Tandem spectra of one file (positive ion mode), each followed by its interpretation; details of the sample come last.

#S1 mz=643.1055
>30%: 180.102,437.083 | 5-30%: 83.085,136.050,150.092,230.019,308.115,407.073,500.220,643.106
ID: Small ions: 150.092 C9H12NO+, 83.085 C6H11+. Retention 4.5 min.

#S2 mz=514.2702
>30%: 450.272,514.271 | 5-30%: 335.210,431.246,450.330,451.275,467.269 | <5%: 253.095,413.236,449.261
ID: Tentative formulas, best first: C26H41N3NaO4S+, score 0.08. Retention 5.2 min.

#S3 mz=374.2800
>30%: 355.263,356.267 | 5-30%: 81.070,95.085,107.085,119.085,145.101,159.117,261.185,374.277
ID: Small ions: 159.117 C12H15+, 145.101 C11H13+, 119.085 C9H11+, 107.085 C8H11+, 95.085 C7H11+, 81.070 C6H9+. Retention 5.5 min.

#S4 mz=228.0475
>30%: 194.060 [C13H8NO+ (H2S lost)],228.047 [precursor] | 5-30%: 52.072,85.968,159.026 [C10H7S+ (C3H3NO lost)],195.066
ID: C13H10NOS+; most likely C13H9NOS as [M+H]+. No structure assigned. Estimated probability 0.79. Retention 5.6 min.
Chance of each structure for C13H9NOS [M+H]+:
  2-(1,3-benzothiazol-2-yl)phenol, Oc1ccccc1-c1nc2ccccc2s1 (0.15)
  Nc1ccc2c(c1)C(=O)c1cccc(S)c1-2 (in silico) (0.09)
  something else (0.76)

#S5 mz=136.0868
>30%: 109.076 [C6H9N2+ (HCN lost)],136.087 [precursor] | 5-30%: 70.942,81.070 [C6H9+ (CHN3 lost)],93.070,94.899,95.061 [C5H7N2+ (C2H3N lost)],95.086,96.068,111.968
ID: Ion formula C7H10N3+; adduct and structure open. A better scan would help confirm this. Estimated probability 0.93. Retention 8.2 min.

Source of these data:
Sample origin: Mus musculus
Acquired on: Q Exactive
Sleep: ad libitum
Treatment: MV
Time: surgery
Method: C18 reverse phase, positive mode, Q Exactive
Material: stool
Strain: C57BL/6N
Latitude and longitude as deposited: 42.06 N, 87.67 W
Extract: methanol-water (1:1)
Project: ONR Primary - Stool
Keywords: sleep, GNPS, ONR, Stool, Metabolomics
Repository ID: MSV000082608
